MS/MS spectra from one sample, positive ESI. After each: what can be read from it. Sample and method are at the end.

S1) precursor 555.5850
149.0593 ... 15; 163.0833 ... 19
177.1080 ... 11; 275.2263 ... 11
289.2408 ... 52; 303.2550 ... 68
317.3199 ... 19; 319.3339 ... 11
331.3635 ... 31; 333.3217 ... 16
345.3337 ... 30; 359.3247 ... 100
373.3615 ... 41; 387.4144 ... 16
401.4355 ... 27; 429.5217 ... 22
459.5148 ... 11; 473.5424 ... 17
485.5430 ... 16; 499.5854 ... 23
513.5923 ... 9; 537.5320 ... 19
Composition C40H75+; not identified further. This scan alone may not settle the call. Much of the strong signal is not assigned to this ion. Retention 1513 s.

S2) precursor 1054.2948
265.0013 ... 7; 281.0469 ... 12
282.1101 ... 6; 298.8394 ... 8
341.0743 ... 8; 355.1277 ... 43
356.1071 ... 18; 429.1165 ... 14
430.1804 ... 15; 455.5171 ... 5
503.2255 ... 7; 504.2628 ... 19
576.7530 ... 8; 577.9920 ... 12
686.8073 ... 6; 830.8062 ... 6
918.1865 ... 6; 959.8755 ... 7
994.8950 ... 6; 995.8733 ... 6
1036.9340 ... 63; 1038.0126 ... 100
Likely siloxane background ion. This scan alone may not settle the call. Retention 1520 s.

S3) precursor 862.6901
231.0967 ... 3; 311.2132 ... 4
337.3170 ... 3; 543.4583 ... 31 C32H63O6+
563.4821 ... 4 C39H63O2+; 565.4438 ... 25 C34H61O6+
567.4979 ... 28 C35H67O5+; 569.4919 ... 6 C38H65O3+
591.5527 ... 12; 595.5244 ... 16 C44H67+
596.7004 ... 2; 597.5360 ... 100 C44H69+
599.5472 ... 11; 826.8210 ... 2
827.7860 ... 11; 830.8304 ... 4
844.7845 ... 30; 845.7061 ... 96
Tentative composition C55H92NO6+. Retention 1525 s.

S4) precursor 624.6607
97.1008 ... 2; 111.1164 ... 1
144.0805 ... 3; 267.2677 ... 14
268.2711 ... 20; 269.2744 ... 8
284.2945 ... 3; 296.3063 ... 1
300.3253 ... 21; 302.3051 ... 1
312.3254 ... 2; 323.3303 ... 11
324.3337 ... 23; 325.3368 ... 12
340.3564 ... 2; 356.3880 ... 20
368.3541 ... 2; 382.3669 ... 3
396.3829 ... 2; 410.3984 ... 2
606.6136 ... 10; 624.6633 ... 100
Tentative composition C41H86NO2+. This scan alone may not settle the call. Retention 1518 s.

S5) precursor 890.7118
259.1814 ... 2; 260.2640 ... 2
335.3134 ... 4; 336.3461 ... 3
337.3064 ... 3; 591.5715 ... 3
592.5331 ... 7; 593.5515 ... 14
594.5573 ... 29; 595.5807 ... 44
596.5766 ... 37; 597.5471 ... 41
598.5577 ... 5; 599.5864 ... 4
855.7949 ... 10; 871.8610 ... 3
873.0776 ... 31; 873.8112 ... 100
Tentative composition C57H94NO6+. What was isolated is the M+2 isotope of that ion. Retention 1529 s.

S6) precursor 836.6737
231.1195 ... 2; 339.3198 ... 2
517.4743 ... 9 C38H61+; 537.4325 ... 12
539.3873 ... 3; 541.5069 ... 5
549.5601 ... 2; 563.5336 ... 3
565.4979 ... 11 C39H65O2+; 567.4991 ... 4
569.5193 ... 14; 571.5224 ... 100 C42H67+
573.5280 ... 8; 577.5501 ... 3
591.6443 ... 3; 800.8066 ... 2
801.7343 ... 6; 818.1600 ... 6
818.8569 ... 27; 819.7126 ... 50
Tentative composition C53H90NO6+. Retention 1524 s.

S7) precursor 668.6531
95.0852 ... 3; 109.1008 ... 2
252.2685 ... 5 C17H34N+; 264.2680 ... 39 C18H34N+
265.2520 ... 14 C18H33O+; 282.2786 ... 59 C18H36NO+
300.2891 ... 60 C18H38NO2+; 318.2995 ... 23 C18H40NO3+
368.3878 ... 17 C24H50NO+; 632.6334 ... 21 C42H82NO2+ loss of 2 H2O
650.6433 ... 100 C42H84NO3+ loss of H2O; 668.6474 ... 6 C42H86NO4+ (precursor)
Probably Cer 42:0;O3, C42H85NO4, as [M+H]+. Retention 1513 s.

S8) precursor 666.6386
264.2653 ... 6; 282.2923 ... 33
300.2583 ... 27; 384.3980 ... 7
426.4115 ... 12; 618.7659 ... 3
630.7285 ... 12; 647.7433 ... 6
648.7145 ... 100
Tentative composition C42H84NO4+. Much of the strong signal is not assigned to this ion. Retention 1512 s.

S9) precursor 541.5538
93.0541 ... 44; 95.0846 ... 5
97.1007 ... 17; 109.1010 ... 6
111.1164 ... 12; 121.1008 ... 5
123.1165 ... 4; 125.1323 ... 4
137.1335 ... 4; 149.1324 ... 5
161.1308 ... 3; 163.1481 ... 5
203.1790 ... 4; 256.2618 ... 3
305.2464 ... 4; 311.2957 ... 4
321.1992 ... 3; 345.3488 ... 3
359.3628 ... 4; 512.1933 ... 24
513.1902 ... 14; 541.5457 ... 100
Low-mass fragments fit 163.1481 C12H19+, 149.1324 C11H17+, 125.1323 C9H17+, 123.1165 C9H15+, 121.1008 C9H13+, 111.1164 C8H15+, 109.1010 C8H13+, 97.1007 C7H13+, 95.0846 C7H11+, 93.0541 C3H9O3+. Retention 1518 s.

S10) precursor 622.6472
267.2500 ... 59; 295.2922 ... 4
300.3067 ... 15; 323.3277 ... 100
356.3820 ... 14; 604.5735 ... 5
Tentative composition C41H84NO2+. This scan alone may not settle the call. Retention 1515 s.

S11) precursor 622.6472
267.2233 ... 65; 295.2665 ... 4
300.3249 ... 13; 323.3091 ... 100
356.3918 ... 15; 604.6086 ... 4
Tentative composition C41H84NO2+. This scan alone may not settle the call. Much of the strong signal is not assigned to this ion. Retention 1523 s.

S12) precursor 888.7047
241.1825 ... 3; 243.2026 ... 2
259.2564 ... 3; 261.2018 ... 3
333.3407 ... 3; 335.3593 ... 7
337.3376 ... 3; 519.4642 ... 2
589.6649 ... 3; 591.5444 ... 13
593.5297 ... 68 C41H69O2+; 595.5244 ... 74 C44H67+
597.6123 ... 8; 853.7439 ... 9
871.7458 ... 100
Tentative composition C57H94NO6+. Retention 1525 s.

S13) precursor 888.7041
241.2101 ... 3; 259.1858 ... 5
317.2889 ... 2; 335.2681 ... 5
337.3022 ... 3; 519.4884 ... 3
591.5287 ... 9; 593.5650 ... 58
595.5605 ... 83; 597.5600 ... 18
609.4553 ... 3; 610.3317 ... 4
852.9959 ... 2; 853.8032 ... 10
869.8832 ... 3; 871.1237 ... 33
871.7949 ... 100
Tentative composition C57H94NO6+. Retention 1516 s.

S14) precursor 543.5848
95.0850 ... 82 C7H11+; 97.1007 ... 100 C7H13+
109.1008 ... 81 C8H13+; 111.1164 ... 92 C8H15+
123.1165 ... 68 C9H15+; 125.1322 ... 25 C9H17+
137.1323 ... 27 C10H17+; 139.1474 ... 4 C10H19+
151.1479 ... 14 C11H19+; 165.1634 ... 9 C12H21+
179.1793 ... 5 C13H23+; 193.1953 ... 3
235.2403 ... 2; 249.2565 ... 3
263.2731 ... 5 C19H35+; 277.2880 ... 3
291.3040 ... 2; 319.3356 ... 16 C23H43+
333.3512 ... 4; 347.3656 ... 5 C25H47+
543.5861 ... 62 C39H75+ (precursor)
Tentative composition C39H75+. Retention 1511 s.

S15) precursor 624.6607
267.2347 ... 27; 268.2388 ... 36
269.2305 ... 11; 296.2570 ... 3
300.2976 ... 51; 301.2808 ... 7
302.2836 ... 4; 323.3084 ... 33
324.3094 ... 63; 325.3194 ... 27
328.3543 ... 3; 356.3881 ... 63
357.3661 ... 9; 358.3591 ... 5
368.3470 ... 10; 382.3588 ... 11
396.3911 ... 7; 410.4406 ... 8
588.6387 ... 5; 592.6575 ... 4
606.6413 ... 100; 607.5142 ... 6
Tentative composition C41H86NO2+. This scan alone may not settle the call. Retention 1518 s.

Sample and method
Source given for the study: soil microbial community
Mass spectrometer: LTQ Orbitrap Velos Pro
Method: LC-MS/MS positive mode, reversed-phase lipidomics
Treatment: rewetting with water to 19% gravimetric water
Time: 180 min after wet-up
Material: arid grassland soil
Study: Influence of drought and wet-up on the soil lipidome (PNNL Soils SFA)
